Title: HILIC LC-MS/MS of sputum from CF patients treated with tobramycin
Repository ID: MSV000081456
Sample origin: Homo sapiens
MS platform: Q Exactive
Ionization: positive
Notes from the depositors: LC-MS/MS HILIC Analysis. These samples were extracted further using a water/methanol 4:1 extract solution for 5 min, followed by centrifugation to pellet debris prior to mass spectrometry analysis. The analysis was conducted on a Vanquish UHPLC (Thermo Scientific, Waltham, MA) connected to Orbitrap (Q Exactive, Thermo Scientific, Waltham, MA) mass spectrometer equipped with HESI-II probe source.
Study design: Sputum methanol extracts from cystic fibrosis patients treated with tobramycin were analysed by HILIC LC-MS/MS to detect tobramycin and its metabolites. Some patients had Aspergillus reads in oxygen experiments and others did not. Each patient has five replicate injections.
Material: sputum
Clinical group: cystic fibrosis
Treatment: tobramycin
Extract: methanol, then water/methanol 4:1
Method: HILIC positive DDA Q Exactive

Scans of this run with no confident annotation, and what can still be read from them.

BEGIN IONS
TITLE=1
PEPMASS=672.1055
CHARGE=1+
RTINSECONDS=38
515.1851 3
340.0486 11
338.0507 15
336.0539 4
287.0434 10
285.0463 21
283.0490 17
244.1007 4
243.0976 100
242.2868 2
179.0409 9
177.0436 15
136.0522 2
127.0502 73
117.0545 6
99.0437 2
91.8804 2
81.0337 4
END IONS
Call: Tentative formulas, best first: C34H21F3N3O7S+ (92% of fragment height). Low-mass fragments fit 127.0502 C5H7N2O2+, 117.0545 C5H9O3+.

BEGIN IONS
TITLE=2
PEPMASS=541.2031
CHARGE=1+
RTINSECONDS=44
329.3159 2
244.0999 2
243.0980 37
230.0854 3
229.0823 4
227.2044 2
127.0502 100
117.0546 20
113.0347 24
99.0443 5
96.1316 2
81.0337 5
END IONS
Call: Tentative formulas, best first: C24H33N2O12+ (84% of fragment height). If C24H33N2O12+: assigned ions: 243.0980 C10H15N2O5+, 229.0823 C9H13N2O5+, 127.0502 C5H7N2O2+, 117.0546 C5H9O3+, 113.0347 C4H5N2O2+, 99.0443 C5H7O2+, 81.0337 C5H5O+.

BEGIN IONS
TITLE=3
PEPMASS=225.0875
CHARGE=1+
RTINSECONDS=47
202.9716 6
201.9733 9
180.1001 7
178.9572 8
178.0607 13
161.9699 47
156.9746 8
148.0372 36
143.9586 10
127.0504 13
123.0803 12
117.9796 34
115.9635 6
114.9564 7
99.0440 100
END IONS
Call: Ion formula probably C10H13N2O4+. This ion alone may not settle the call.

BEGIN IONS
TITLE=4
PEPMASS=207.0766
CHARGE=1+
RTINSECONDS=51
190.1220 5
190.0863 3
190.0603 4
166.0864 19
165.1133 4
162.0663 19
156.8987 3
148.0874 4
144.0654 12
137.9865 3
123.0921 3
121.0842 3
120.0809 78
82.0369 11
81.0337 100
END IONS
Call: Ion formula probably C10H11N2O3+. Confidence 0.90.
Peaks:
- 81.0337 C5H5O+
- 120.0809 C8H10N+ (C2HNO3 lost)
Possible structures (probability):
- 1-(furan-2-ylmethyl)-5-methylpyrimidine-2,4-dione, Cc1cn(Cc2ccco2)c(=O)[nH]c1=O as [M+H]+, p=8%
- Stavudine, Cc1cn(C2C=CC(CO)O2)c(=O)nc1O as [M+H-H2O]+, p=3%
- other, p=89%

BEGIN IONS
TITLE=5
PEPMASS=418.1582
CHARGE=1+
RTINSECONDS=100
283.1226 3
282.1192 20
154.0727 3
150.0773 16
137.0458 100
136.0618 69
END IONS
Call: Tentative formulas, best first: C16H28N5O4S2+ (92% of fragment height). Low-mass fragments fit 150.0773 C6H8N5+, 137.0458 C5H5N4O+, 136.0618 C5H6N5+. Often a marker: 136.0618 (protonated adenine); isomers are possible.

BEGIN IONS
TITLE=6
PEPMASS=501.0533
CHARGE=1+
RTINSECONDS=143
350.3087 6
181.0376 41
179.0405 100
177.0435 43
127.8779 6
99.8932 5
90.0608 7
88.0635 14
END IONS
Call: Not annotated.

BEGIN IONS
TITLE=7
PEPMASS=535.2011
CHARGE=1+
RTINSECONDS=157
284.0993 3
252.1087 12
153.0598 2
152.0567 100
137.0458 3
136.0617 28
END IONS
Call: Ion formula probably C20H27N10O8+. This ion alone may not settle the call. Confidence 0.59.
Peaks:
- 136.0617 C5H6N5+
- 152.0567 C5H6N5O+
- 252.1087 C10H14N5O3+

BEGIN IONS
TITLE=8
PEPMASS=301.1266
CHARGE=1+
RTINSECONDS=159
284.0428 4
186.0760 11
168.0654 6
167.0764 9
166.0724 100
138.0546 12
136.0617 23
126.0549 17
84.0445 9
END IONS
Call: Low-mass fragments fit 168.0654 C8H10NO3+, 166.0724 C6H8N5O+, 138.0546 C7H8NO2+, 136.0617 C5H6N5+, 126.0549 C6H8NO2+, 84.0445 C4H6NO+. Often a marker: 136.0617 (protonated adenine); isomers are possible.

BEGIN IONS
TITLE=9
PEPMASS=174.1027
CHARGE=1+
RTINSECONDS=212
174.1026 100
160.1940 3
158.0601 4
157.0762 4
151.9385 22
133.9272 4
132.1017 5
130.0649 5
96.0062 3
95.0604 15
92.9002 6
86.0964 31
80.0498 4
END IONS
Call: Ion C10H12N3+, likely [M+H]+ of C10H11N3; structure open.

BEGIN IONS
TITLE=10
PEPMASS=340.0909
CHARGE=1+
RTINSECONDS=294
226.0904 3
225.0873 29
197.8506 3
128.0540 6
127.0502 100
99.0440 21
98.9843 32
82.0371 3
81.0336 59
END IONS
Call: [M+NH4]+ of C10H15N2O8P; best candidate, uncertain: Thymidine 5'-monophosphate, Cc1cn(C2CC(O)C(COP(=O)(O)O)O2)c(=O)nc1O. Confidence 0.56.
Peaks:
- 81.0336 C5H5O+
- 98.9843 H4O4P+
- 99.0440 C5H7O2+
- 127.0502 C5H7N2O2+
Possible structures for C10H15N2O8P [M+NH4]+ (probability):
- Thymidine 5'-monophosphate, Cc1cn(C2CC(O)C(COP(=O)(O)O)O2)c(=O)nc1O, p=56%
- Cc1cn(C2CC(OP(=O)(O)O)C(CO)O2)c(=O)[nH]c1=O, p=6%
- other, p=38%

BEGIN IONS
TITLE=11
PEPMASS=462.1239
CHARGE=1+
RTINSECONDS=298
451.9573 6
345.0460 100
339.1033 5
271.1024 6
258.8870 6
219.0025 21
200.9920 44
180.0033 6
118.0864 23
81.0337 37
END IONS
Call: Low-mass fragments fit 118.0864 C5H12NO2+, 81.0337 C5H5O+.

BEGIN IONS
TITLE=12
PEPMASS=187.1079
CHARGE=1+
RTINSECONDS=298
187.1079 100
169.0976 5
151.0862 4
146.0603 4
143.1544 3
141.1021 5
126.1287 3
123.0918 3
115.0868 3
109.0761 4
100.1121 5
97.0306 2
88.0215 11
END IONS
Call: Composition C8H15N2O3+; not identified further. Confidence 0.98.
Peaks:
- 100.1121 C6H14N+ (C2HNO3 lost)
- 109.0761 C6H9N2+ (C2H6O3 lost)
- 115.0868 C5H11N2O+ (C3H4O2 lost)
- 123.0918 C7H11N2+ (CH2O2 + H2O lost)
- 141.1021 C7H13N2O+ (CH2O2 lost)
- 151.0862 C8H11N2O+ (2 H2O lost)
- 169.0976 C8H13N2O2+ (H2O lost)
- 187.1079 C8H15N2O3+ (precursor)

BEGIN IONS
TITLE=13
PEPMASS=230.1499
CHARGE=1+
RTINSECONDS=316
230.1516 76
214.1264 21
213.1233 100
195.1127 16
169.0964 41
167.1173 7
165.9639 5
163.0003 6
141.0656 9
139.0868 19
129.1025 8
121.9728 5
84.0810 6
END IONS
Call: Losses from the precursor: NH3 to 213.1233, H2O + NH3 to 195.1127, C3H9NO2 to 139.0868. Low-mass fragments fit 167.1173 C9H15N2O+, 141.0656 C6H9N2O2+, 139.0868 C7H11N2O+, 129.1025 C6H13N2O+, 84.0810 C5H10N+.

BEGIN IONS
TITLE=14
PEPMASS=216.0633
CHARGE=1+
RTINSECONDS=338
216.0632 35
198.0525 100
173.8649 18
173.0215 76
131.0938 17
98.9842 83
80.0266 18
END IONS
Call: Likely glycerol-3-phosphoethanolamine, NCCOP(=O)(O)OCC(O)CO (C5H14NO6P, [M+H]+). Likely class: Glycerophospholipids. Confidence 0.89.
Peaks:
- 98.9842 H4O4P+
- 173.0215 C3H10O6P+ (C2H5N lost)
- 198.0525 C5H13NO5P+ (H2O lost)
- 216.0632 C5H15NO6P+ (precursor)
Possible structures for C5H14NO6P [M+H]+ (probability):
- glycerol-3-phosphoethanolamine, NCCOP(=O)(O)OCC(O)CO, p=89%
- other, p=11%

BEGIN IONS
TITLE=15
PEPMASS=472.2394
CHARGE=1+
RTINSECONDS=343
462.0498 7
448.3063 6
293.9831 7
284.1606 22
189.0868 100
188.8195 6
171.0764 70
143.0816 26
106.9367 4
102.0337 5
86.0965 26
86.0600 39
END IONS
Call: Low-mass fragments fit 171.0764 C7H11N2O3+, 143.0816 C6H11N2O2+, 102.0337 C7H4N+, 86.0965 C5H12N+, 86.0600 C4H8NO+. Often a marker: 86.0965 (leucine or isoleucine immonium); isomers are possible.
